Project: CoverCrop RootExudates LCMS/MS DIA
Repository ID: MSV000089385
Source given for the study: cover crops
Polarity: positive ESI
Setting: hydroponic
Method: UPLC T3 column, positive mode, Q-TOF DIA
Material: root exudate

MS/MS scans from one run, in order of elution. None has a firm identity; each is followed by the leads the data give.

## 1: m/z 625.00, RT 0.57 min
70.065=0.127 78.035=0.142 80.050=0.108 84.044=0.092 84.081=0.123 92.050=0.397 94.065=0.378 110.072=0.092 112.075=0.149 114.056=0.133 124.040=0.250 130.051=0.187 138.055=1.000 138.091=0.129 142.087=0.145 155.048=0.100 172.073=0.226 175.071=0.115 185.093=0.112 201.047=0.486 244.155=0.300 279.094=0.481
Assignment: Likely inorganic or metal-containing ion. This scan alone may not settle the call. Estimated probability 0.78.

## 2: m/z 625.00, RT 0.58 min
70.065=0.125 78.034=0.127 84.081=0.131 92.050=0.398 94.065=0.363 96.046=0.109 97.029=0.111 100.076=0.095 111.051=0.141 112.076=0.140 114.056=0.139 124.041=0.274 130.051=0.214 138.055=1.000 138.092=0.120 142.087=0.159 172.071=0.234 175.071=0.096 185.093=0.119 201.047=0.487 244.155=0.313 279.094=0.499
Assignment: Likely inorganic or metal-containing ion. This scan alone may not settle the call. Estimated probability 0.78.

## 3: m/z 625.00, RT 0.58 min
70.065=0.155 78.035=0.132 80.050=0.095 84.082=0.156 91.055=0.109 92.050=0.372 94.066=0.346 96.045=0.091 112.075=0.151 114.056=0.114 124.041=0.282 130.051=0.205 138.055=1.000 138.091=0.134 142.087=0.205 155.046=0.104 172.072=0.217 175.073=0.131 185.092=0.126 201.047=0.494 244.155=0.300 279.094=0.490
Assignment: Likely inorganic or metal-containing ion. This scan alone may not settle the call. Estimated probability 0.78.

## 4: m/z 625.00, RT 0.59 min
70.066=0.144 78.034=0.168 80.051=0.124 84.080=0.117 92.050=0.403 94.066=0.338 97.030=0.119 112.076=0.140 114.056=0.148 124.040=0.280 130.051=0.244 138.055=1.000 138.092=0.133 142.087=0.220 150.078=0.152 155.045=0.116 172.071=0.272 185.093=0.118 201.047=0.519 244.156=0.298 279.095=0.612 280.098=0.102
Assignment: Likely inorganic or metal-containing ion. This scan alone may not settle the call. Estimated probability 0.78.

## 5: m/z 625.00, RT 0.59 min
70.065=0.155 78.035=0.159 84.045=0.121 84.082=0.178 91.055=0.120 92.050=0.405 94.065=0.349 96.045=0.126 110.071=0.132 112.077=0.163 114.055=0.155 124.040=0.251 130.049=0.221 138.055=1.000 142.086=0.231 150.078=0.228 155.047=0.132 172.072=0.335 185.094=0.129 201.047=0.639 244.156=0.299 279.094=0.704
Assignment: Likely inorganic or metal-containing ion. This scan alone may not settle the call. Estimated probability 0.78.

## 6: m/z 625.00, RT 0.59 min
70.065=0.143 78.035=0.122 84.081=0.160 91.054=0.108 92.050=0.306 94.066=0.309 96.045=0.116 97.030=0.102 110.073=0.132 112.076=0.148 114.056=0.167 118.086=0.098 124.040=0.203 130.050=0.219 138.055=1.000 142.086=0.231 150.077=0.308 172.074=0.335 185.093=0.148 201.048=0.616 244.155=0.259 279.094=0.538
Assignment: Likely inorganic or metal-containing ion. This scan alone may not settle the call. Estimated probability 0.78.

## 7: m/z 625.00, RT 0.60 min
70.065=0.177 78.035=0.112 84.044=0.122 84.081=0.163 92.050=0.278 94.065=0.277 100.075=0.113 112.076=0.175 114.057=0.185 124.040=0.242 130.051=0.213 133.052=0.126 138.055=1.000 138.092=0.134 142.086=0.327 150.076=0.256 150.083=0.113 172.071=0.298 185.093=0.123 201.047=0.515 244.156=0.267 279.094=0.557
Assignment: Likely inorganic or metal-containing ion. This scan alone may not settle the call. Estimated probability 0.78.

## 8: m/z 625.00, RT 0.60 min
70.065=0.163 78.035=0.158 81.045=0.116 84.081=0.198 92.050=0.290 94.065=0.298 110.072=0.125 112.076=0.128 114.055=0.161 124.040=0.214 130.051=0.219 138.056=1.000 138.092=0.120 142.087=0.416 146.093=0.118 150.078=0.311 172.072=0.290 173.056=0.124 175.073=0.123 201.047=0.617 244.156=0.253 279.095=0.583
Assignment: Likely inorganic or metal-containing ion. This scan alone may not settle the call. Estimated probability 0.78.

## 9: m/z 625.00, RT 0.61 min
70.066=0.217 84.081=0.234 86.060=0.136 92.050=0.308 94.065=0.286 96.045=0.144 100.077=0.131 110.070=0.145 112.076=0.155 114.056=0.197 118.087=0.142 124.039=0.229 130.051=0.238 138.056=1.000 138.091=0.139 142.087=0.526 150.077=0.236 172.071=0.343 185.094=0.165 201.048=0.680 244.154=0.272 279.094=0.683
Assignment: Likely inorganic or metal-containing ion. This scan alone may not settle the call. Estimated probability 0.78.

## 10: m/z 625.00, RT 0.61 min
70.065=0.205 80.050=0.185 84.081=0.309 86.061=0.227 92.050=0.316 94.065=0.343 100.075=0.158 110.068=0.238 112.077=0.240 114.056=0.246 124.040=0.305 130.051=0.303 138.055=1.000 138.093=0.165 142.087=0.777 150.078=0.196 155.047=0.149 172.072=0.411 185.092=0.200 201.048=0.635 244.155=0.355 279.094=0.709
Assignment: Likely inorganic or metal-containing ion. This scan alone may not settle the call. Estimated probability 0.78.

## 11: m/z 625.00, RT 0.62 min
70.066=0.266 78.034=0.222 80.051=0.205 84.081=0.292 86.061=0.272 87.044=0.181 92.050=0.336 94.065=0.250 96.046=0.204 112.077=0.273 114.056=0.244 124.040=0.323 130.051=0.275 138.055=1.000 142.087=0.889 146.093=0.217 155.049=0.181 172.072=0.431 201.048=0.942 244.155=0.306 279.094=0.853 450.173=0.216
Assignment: Likely inorganic or metal-containing ion. This scan alone may not settle the call. Estimated probability 0.78.

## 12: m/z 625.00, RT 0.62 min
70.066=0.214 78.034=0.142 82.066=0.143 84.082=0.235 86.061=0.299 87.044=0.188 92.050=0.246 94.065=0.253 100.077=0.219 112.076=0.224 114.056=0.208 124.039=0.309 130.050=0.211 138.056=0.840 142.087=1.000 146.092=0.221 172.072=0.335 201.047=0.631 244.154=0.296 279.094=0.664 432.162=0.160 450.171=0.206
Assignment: Likely inorganic or metal-containing ion. This scan alone may not settle the call. Estimated probability 0.78.

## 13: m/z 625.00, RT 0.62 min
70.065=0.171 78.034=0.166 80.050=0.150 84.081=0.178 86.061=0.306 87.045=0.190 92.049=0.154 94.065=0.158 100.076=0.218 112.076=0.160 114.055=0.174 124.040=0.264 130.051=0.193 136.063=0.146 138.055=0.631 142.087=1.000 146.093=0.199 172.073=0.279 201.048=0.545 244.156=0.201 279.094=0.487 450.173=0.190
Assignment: Likely inorganic or metal-containing ion. This scan alone may not settle the call. Estimated probability 0.78.

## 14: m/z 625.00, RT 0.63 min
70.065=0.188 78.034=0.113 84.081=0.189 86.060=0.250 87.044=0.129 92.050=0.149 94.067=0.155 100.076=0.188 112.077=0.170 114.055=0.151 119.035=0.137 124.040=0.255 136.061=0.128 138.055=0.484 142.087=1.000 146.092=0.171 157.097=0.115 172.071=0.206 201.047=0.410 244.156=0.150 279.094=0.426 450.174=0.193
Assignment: Likely inorganic or metal-containing ion. This scan alone may not settle the call. Estimated probability 0.78.

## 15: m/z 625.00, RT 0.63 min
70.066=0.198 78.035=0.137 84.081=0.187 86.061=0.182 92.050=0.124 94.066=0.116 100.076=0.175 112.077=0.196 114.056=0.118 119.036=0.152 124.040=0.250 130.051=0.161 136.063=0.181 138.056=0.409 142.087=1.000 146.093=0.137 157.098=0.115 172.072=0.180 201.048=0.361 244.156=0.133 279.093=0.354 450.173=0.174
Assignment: Likely inorganic or metal-containing ion. This scan alone may not settle the call. Estimated probability 0.78.

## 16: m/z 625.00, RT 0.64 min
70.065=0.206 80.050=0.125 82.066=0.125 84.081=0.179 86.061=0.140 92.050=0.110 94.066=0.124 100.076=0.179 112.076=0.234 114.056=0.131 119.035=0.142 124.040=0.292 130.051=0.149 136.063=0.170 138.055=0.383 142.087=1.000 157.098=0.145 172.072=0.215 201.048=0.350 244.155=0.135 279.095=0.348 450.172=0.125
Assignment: Likely inorganic or metal-containing ion. This scan alone may not settle the call. Estimated probability 0.78.

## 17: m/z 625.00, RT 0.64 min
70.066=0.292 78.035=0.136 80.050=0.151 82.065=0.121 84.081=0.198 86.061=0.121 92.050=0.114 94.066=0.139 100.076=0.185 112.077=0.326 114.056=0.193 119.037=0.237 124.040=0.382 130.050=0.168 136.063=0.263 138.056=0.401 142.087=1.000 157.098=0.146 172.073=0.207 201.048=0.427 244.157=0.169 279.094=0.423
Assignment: Likely inorganic or metal-containing ion. This scan alone may not settle the call. Estimated probability 0.78.

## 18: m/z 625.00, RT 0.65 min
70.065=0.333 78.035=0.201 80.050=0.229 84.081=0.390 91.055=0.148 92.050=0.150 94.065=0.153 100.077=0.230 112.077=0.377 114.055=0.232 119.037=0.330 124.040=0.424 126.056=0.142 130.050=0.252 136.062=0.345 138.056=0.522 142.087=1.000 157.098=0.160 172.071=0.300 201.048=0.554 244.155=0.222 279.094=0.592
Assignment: Likely inorganic or metal-containing ion. This scan alone may not settle the call. Estimated probability 0.78.

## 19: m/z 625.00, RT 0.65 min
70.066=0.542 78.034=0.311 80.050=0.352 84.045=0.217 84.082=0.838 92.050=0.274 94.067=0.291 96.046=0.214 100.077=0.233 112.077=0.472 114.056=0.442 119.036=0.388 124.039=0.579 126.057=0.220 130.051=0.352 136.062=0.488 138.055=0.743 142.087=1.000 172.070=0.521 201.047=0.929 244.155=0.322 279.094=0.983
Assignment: Likely inorganic or metal-containing ion. This scan alone may not settle the call. Estimated probability 0.78.

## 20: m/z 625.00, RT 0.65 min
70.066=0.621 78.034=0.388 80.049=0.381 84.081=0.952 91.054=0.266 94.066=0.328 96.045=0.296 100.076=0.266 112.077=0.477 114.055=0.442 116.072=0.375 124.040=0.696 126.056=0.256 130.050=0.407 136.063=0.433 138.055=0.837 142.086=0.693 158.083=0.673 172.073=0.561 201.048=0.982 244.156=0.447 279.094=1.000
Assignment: Likely inorganic or metal-containing ion. This scan alone may not settle the call. Estimated probability 0.78.

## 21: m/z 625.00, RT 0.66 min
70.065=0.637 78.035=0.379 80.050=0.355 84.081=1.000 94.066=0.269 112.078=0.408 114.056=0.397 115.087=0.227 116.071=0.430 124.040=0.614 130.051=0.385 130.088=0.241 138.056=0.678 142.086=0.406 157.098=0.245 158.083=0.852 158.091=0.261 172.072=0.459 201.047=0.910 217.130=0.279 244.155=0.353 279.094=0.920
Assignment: Likely inorganic or metal-containing ion. This scan alone may not settle the call. Estimated probability 0.78.

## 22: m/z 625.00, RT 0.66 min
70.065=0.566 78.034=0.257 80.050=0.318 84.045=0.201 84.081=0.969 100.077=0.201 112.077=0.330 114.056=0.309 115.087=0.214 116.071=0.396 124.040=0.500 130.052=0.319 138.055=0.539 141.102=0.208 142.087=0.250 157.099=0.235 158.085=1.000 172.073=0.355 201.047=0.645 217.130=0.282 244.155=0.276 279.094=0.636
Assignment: Likely inorganic or metal-containing ion. This scan alone may not settle the call. Estimated probability 0.78.
